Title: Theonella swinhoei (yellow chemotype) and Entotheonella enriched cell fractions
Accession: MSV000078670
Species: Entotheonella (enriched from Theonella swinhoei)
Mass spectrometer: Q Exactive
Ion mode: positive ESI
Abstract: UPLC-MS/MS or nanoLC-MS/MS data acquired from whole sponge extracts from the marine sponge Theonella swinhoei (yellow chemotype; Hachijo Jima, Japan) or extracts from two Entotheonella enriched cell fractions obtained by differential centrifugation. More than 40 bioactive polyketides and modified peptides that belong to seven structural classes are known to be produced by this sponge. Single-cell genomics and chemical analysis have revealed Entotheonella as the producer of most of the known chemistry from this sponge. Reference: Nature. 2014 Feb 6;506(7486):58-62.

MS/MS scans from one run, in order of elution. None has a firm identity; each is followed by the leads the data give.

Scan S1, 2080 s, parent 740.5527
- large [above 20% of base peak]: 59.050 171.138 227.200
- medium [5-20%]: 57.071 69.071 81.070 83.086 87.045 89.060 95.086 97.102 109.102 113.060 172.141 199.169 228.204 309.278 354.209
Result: Low-mass fragments fit 113.060 C6H9O2+, 109.102 C8H13+, 97.102 C7H13+, 95.086 C7H11+, 89.060 C4H9O2+, 87.045 C4H7O2+, 83.086 C6H11+, 81.070 C6H9+, 69.071 C5H9+, 59.050 C3H7O+, 57.071 C4H9+. No formula scored well. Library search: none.

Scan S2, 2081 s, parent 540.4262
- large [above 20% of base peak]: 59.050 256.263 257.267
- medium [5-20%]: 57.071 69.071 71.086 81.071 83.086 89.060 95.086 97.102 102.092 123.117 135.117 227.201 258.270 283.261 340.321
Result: Low-mass fragments fit 135.117 C10H15+, 123.117 C9H15+, 102.092 C5H12NO+, 97.102 C7H13+, 95.086 C7H11+, 89.060 C4H9O2+, 83.086 C6H11+, 81.071 C6H9+, 71.086 C5H11+, 69.071 C5H9+, 59.050 C3H7O+, 57.071 C4H9+. No formula scored well. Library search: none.

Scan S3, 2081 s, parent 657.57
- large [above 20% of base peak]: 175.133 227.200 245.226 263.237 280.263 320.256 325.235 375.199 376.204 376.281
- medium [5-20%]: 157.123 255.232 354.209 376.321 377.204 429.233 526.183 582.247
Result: No formula scored well. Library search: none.

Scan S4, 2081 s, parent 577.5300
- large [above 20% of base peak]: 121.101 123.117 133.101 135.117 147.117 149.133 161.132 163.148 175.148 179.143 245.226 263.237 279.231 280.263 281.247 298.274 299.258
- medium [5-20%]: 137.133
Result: Low-mass fragments fit 149.133 C11H17+, 137.133 C10H17+, 135.117 C10H15+, 123.117 C9H15+, 121.101 C9H13+. No formula scored well. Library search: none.

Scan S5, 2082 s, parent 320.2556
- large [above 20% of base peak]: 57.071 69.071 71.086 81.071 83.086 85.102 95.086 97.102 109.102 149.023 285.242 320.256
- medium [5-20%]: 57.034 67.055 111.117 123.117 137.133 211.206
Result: Low-mass fragments fit 137.133 C10H17+, 123.117 C9H15+, 111.117 C8H15+, 109.102 C8H13+, 97.102 C7H13+, 95.086 C7H11+, 85.102 C6H13+, 83.086 C6H11+, 81.071 C6H9+, 71.086 C5H11+, 69.071 C5H9+, 67.055 C5H7+. No formula scored well. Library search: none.

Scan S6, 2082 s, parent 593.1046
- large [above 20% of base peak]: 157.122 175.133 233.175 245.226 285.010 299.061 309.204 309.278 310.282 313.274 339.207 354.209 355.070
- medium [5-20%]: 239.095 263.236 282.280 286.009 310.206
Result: No formula scored well. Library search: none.

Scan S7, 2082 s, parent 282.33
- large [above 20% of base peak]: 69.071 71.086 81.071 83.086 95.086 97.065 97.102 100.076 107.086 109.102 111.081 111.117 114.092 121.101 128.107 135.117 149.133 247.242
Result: Low-mass fragments fit 81.071 C6H9+, 71.086 C5H11+, 69.071 C5H9+. No formula scored well. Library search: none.

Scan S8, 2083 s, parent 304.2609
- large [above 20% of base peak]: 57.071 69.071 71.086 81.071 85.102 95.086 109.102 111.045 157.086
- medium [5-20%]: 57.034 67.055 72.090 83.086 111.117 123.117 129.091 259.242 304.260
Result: Low-mass fragments fit 111.117 C8H15+, 109.102 C8H13+, 95.086 C7H11+, 85.102 C6H13+, 83.086 C6H11+, 81.071 C6H9+, 71.086 C5H11+, 69.071 C5H9+, 57.071 C4H9+, 57.034 C3H5O+. No formula scored well. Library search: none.

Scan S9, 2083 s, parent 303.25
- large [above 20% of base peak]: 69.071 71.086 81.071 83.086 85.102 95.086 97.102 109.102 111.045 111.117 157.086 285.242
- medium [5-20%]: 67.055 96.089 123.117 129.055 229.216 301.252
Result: Low-mass fragments fit 97.102 C7H13+, 95.086 C7H11+, 85.102 C6H13+, 83.086 C6H11+, 81.071 C6H9+, 71.086 C5H11+, 69.071 C5H9+, 67.055 C5H7+. No formula scored well. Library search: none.

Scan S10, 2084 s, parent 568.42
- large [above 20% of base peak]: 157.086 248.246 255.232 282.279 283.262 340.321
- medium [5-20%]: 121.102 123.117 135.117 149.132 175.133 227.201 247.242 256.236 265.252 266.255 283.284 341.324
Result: Low-mass fragments fit 135.117 C10H15+, 123.117 C9H15+, 121.102 C9H13+. No formula scored well. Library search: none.

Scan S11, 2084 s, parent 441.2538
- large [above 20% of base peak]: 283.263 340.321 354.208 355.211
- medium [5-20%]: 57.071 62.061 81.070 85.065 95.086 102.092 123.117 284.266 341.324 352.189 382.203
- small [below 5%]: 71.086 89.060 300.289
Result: Low-mass fragments fit 123.117 C9H15+, 102.092 C5H12NO+, 95.086 C7H11+, 85.065 C5H9O+, 81.070 C6H9+, 62.061 C2H8NO+, 57.071 C4H9+. No formula scored well. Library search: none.

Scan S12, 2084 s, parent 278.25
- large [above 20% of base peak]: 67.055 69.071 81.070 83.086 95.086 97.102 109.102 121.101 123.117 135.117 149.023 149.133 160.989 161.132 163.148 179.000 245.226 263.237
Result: Low-mass fragments fit 123.117 C9H15+, 121.101 C9H13+, 109.102 C8H13+, 97.102 C7H13+, 95.086 C7H11+, 83.086 C6H11+, 81.070 C6H9+, 69.071 C5H9+, 67.055 C5H7+. No formula scored well. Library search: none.

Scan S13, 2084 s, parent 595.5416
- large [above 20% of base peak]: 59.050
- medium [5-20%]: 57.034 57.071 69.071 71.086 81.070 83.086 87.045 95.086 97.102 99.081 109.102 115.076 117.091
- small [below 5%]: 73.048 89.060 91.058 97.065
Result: Low-mass fragments fit 117.091 C6H13O2+, 115.076 C6H11O2+, 109.102 C8H13+, 99.081 C6H11O+, 97.102 C7H13+, 95.086 C7H11+, 87.045 C4H7O2+, 83.086 C6H11+, 81.070 C6H9+, 71.086 C5H11+, 69.071 C5H9+, 59.050 C3H7O+. No formula scored well. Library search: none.

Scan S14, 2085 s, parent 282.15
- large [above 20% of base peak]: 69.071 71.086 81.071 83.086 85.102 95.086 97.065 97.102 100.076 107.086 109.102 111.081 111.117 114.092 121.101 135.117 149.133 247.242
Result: Low-mass fragments fit 149.133 C11H17+, 135.117 C10H15+, 121.101 C9H13+, 114.092 C6H12NO+, 111.117 C8H15+, 111.081 C7H11O+, 109.102 C8H13+, 107.086 C8H11+, 100.076 C5H10NO+, 97.102 C7H13+, 97.065 C6H9O+, 95.086 C7H11+, 85.102 C6H13+, 83.086 C6H11+, 81.071 C6H9+, 71.086 C5H11+, 69.071 C5H9+. No formula scored well. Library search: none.

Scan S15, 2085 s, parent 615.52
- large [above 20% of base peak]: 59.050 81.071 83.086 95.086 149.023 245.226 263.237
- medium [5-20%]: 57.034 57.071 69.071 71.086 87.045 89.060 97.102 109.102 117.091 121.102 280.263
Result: Low-mass fragments fit 121.102 C9H13+, 117.091 C6H13O2+, 109.102 C8H13+, 97.102 C7H13+, 95.086 C7H11+, 89.060 C4H9O2+, 87.045 C4H7O2+, 83.086 C6H11+, 81.071 C6H9+, 71.086 C5H11+, 69.071 C5H9+, 59.050 C3H7O+, 57.034 C3H5O+. No formula scored well. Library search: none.

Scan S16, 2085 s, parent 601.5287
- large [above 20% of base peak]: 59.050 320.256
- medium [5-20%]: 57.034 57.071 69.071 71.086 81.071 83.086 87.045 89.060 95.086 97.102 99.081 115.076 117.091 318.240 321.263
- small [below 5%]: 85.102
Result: Low-mass fragments fit 117.091 C6H13O2+, 115.076 C6H11O2+, 99.081 C6H11O+, 97.102 C7H13+, 95.086 C7H11+, 89.060 C4H9O2+, 87.045 C4H7O2+, 83.086 C6H11+, 81.071 C6H9+, 71.086 C5H11+, 69.071 C5H9+, 59.050 C3H7O+. No formula scored well. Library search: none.

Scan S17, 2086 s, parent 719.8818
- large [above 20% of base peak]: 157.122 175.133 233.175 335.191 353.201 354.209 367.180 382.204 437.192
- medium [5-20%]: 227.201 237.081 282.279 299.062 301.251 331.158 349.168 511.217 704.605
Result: No formula scored well. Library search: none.

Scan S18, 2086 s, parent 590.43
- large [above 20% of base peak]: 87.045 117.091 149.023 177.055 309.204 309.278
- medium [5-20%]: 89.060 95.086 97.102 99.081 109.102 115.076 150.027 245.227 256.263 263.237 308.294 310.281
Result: Low-mass fragments fit 117.091 C6H13O2+, 115.076 C6H11O2+, 109.102 C8H13+, 99.081 C6H11O+, 97.102 C7H13+, 95.086 C7H11+, 89.060 C4H9O2+, 87.045 C4H7O2+. No formula scored well. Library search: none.

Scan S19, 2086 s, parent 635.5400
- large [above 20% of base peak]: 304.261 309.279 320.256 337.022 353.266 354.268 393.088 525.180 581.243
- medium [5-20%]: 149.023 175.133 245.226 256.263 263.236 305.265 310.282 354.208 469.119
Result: No formula scored well. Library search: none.

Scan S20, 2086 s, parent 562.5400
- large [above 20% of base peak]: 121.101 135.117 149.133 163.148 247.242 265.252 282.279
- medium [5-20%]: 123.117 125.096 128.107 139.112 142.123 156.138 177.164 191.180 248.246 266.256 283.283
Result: Low-mass fragments fit 149.133 C11H17+, 142.123 C8H16NO+, 135.117 C10H15+, 125.096 C8H13O+, 123.117 C9H15+, 121.101 C9H13+. No formula scored well. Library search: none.

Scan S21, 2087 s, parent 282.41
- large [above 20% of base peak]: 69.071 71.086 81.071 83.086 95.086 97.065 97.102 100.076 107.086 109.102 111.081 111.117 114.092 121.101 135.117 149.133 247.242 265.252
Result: Low-mass fragments fit 81.071 C6H9+, 71.086 C5H11+, 69.071 C5H9+. No formula scored well. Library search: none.

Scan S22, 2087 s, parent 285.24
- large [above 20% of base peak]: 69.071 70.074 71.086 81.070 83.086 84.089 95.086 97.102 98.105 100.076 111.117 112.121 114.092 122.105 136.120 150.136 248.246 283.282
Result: Low-mass fragments fit 83.086 C6H11+, 81.070 C6H9+, 71.086 C5H11+, 69.071 C5H9+. No formula scored well. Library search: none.

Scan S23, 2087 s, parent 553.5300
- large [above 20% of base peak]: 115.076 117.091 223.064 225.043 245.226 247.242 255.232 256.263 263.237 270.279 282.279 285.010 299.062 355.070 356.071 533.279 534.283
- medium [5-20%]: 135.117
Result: Low-mass fragments fit 135.117 C10H15+, 117.091 C6H13O2+, 115.076 C6H11O2+. No formula scored well. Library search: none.

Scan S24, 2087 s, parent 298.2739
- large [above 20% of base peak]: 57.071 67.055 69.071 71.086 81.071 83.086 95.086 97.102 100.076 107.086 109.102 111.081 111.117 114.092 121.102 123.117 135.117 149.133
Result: Low-mass fragments fit 123.117 C9H15+, 114.092 C6H12NO+, 111.117 C8H15+, 111.081 C7H11O+, 109.102 C8H13+, 100.076 C5H10NO+, 97.102 C7H13+, 95.086 C7H11+, 83.086 C6H11+, 81.071 C6H9+, 71.086 C5H11+, 69.071 C5H9+, 67.055 C5H7+. No formula scored well. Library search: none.

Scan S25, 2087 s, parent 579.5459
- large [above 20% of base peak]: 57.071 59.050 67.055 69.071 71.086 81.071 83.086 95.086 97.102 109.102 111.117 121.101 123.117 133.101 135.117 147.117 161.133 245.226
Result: Low-mass fragments fit 161.133 C12H17+, 147.117 C11H15+, 135.117 C10H15+, 123.117 C9H15+, 121.101 C9H13+, 111.117 C8H15+, 109.102 C8H13+, 97.102 C7H13+, 95.086 C7H11+, 83.086 C6H11+, 81.071 C6H9+, 71.086 C5H11+, 69.071 C5H9+, 67.055 C5H7+, 59.050 C3H7O+. No formula scored well. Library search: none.
